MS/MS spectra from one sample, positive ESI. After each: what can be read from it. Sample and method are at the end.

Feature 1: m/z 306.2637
strong (>30%): 73.0651 [C4H9O+]
medium (5-30%): 55.0548 [C4H7+] 57.0704 [C4H9+] 81.0700 [C6H9+] 89.0600 90.9766 107.0704 [C4H11O3+] 145.1226 [C8H17O2+] 183.1749
weak (<5%): 69.0703 [C5H9+] 74.0684 80.0496 86.0966 95.0857 [C7H11+] 97.1014 109.1014 [C8H13+] 113.0967 121.8895 123.0807 126.1280 183.1398 199.1700
Best ion formula, uncertain: C16H36NO4+. RT = 272 s

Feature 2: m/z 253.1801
strong (>30%): 55.0548 [C4H7+] 57.0704 [C4H9+] 69.0703 [C5H9+] 71.0496 [C4H7O+] 81.0701 [C6H9+] 83.0857 [C6H11+] 85.0650 [C5H9O+] 95.0855 [C7H11+] 97.0650 [C6H9O+] 97.1012 [C7H13+] 107.0857 [C8H11+] 109.1015 [C8H13+] 111.0807 [C7H11O+] 111.1171 [C8H15+] 119.0858 [C9H11+] 121.1014 [C9H13+] 123.0807 [C8H11O+] 135.1173 [C10H15+] 137.0965 [C9H13O+] 212.2377 235.1694 [C15H23O2+ (H2O lost)] 253.1789 [C15H25O3+ (precursor)]
Likely formula C15H24O3 ([M+H]+, ion C15H25O3+). RT = 264 s

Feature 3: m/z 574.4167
strong (>30%): 57.0705 [C4H9+] 89.0598 [C4H9O2+] 133.0862 [C6H13O3+]
medium (5-30%): 82.0714 87.0444 [C4H7O2+] 97.0650 [C6H9O+] 117.0912 [C6H13O2+] 129.8647 142.9008 155.2020 177.1123 [C8H17O4+] 178.8523 187.1699 [C11H23O2+] 307.2700 409.9684
weak (<5%): 84.0422 85.1166
Tentatively CCCCCCCOCCOCCOCCOCCOCCOCCOCCOCCOCCOCCO (C27H56O11, [M+NH4]+). Class: Organooxygen compounds. RT = 266 s.
Structure candidates for C27H56O11 [M+NH4]+, most likely first: CCCCCCCOCCOCCOCCOCCOCCOCCOCCOCCOCCOCCO, p=0.62; other, p=0.38

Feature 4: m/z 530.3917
strong (>30%): 57.0704 [C4H9+] 89.0598 [C4H9O2+] 133.0862 [C6H13O3+]
medium (5-30%): 73.0651 [C4H9O+] 87.0442 [C4H7O2+] 90.0632 91.8895 97.0648 [C6H9O+] 117.0913 [C6H13O2+] 123.0420 177.1124 [C8H17O4+] 187.1696 [C11H23O2+] 231.1958 [C13H27O3+] 405.0638 455.4706
weak (<5%): 88.0657 92.9142 99.8510
Tentatively CCCCCCCOCCOCCOCCOCCOCCOCCOCCOCCOCCO (C25H52O10, [M+NH4]+). Class: Organooxygen compounds. RT = 266 s.
Structure candidates for C25H52O10 [M+NH4]+, most likely first: CCCCCCCOCCOCCOCCOCCOCCOCCOCCOCCOCCO, p=0.62; other, p=0.38

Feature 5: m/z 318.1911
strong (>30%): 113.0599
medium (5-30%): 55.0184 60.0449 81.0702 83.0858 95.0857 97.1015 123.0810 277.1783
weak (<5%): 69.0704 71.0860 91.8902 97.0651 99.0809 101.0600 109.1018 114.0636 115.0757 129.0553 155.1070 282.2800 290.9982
Tentative formulas, best first: C15H28NO6+ 0.77. The first would be C15H27NO6 as [M+H]+. If C15H28NO6+: peaks explained: 123.0810 C8H11O+, 113.0599 C6H9O2+, 109.1018 C8H13+, 101.0600 C5H9O2+, 97.1015 C7H13+, 97.0651 C6H9O+, 95.0857 C7H11+, 83.0858 C6H11+, 81.0702 C6H9+, 60.0449 C2H6NO+, 55.0184 C3H3O+. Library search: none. RT = 277 s

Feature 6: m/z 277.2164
strong (>30%): 80.9481 93.0700 [C7H9+] 95.0856 [C7H11+] 109.1014 [C8H13+] 135.1172 [C10H15+] 219.0570 235.1688 [C15H23O2+ (C3H6 lost)] 277.2161 [C18H29O2+ (precursor)]
medium (5-30%): 55.0548 [C4H7+] 67.0545 [C5H7+] 79.0545 [C6H7+] 81.0701 [C6H9+] 90.9768 97.0650 [C6H9O+] 107.0856 [C8H11+] 121.1015 [C9H13+] 123.0808 [C8H11O+] 133.1015 [C10H13+] 149.0237 151.1120 [C10H15O+] 157.0499 171.1382 [C10H19O2+]
Ion formula C18H29O2+; adduct and structure open. RT = 267 s

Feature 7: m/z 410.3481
strong (>30%): 89.0598 133.0863 195.1233 [C8H19O5+]
medium (5-30%): 107.0705 [C4H11O3+] 177.1125 196.1264 283.1752
weak (<5%): 69.0703 80.9480 87.0442 90.9768 134.0898 151.0969 [C6H15O4+]
Likely formula C21H44O6 ([M+NH4]+, ion C21H48NO6+). RT = 276 s

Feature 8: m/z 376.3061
strong (>30%): 277.2170 [C18H29O2+ (C2H13NO3 lost)] 295.2270 [C18H31O3+ (C2H11NO2 lost)] 296.2305
medium (5-30%): 79.0544 [C6H7+] 81.0700 [C6H9+] 90.9768 95.0855 [C7H11+] 97.0650 [C6H9O+] 111.0809 [C7H11O+] 113.0964 [C7H13O+] 115.0756 [C6H11O2+] 121.1014 [C9H13+] 139.1121 [C9H15O+] 144.0085 148.1207 151.1114 [C10H15O+] 165.1276 [C11H17O+] 185.1175 [C10H17O3+] 203.1286 [C10H19O4+] 247.1281 313.2372 [C18H33O4+ (C2H9NO lost)] 341.2517
Best ion formula, uncertain: C20H42NO5+. RT = 265 s

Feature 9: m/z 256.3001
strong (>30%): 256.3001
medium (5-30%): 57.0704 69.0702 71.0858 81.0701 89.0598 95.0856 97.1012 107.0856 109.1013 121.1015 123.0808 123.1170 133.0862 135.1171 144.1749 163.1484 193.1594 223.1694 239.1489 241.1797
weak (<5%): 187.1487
Best ion formula, uncertain: C17H38N+. RT = 268 s

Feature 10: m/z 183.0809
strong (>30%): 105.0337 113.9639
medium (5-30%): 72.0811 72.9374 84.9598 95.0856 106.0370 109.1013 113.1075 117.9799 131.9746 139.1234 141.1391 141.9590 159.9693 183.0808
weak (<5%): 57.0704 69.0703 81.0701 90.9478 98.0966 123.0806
C13H10O, seen as [M+H]+; assigned to Benzophenone, O=C(c1ccccc1)c1ccccc1. Some main peaks are unassigned, so the spectrum may be mixed. RT = 274 s

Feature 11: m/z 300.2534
strong (>30%): 121.0651 [C8H9O+] 149.0963 [C10H13O+]
medium (5-30%): 57.0704 [C4H9+] 59.0496 [C3H7O+] 69.0702 [C5H9+] 81.0701 [C6H9+] 83.0857 [C6H11+] 89.0598 95.0856 [C7H11+] 96.9220 97.1014 [C7H13+] 109.0651 [C7H9O+] 109.1014 [C8H13+] 111.1170 [C8H15+] 113.0599 [C6H9O2+] 121.1014 [C9H13+] 207.1385 267.1956 283.1755
weak (<5%): 85.0650 [C5H9O+] 150.0997 237.1847 [C15H25O2+ (C2H9NO lost)]
Likely formula C17H30O3 ([M+NH4]+, ion C17H34NO3+). RT = 271 s

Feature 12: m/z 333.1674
strong (>30%): 98.9843 333.1675 [C17H26NaO5+ (precursor)]
medium (5-30%): 69.0703 [C5H9+] 80.9480 82.9452 83.0857 [C6H11+] 89.0598 90.9767 91.8897 95.0855 [C7H11+] 97.1012 [C7H13+] 99.0441 [C5H7O2+] 109.1014 [C8H13+] 113.0600 [C6H9O2+] 121.1012 [C9H13+] 128.9540 151.0968 [C6H15O4+]
weak (<5%): 55.0547 [C4H7+] 63.9302 85.1013 [C6H13+] 96.0896 176.9895
Best ion formula, uncertain: C17H26NaO5+. RT = 273 s

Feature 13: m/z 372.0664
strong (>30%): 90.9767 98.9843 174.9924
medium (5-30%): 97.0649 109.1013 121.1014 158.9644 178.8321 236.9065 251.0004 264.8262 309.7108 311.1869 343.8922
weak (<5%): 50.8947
Likely inorganic or metal-containing ion. RT = 275 s

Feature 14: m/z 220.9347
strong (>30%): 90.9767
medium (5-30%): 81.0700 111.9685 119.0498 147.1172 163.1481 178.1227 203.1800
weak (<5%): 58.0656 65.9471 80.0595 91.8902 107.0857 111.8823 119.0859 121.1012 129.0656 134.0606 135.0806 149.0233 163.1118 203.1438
Formula: undetermined. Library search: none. RT = 271 s

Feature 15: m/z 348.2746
strong (>30%): 277.2164 [C18H29O2+ (H9NO3 lost)] 295.2270 [C18H31O3+ (2 H2O + NH3 lost)]
medium (5-30%): 67.0546 [C5H7+] 69.0703 [C5H9+] 81.0701 [C6H9+] 85.1013 [C6H13+] 93.0700 [C7H9+] 95.0856 [C7H11+] 99.0806 [C6H11O+] 113.0963 [C7H13O+] 121.1015 [C9H13+] 139.1122 [C9H15O+] 147.1172 [C11H15+] 151.0968 [C6H15O4+] 165.1276 [C11H17O+] 183.1385 [C11H19O2+] 185.1177 [C10H17O3+] 203.1284 [C10H19O4+] 211.1332 278.2198 296.2305 313.2374 [C18H33O4+ (H2O + NH3 lost)]
A weak lead: FA 18:1;O3, C18H34O5, [M+NH4]+. RT = 265 s

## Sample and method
MS platform: Q Exactive
Study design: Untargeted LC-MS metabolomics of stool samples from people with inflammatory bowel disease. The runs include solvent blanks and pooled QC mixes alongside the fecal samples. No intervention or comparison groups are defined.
Sample metadata: run type: blank
Data set: IBD Stool Samples Metabolomics
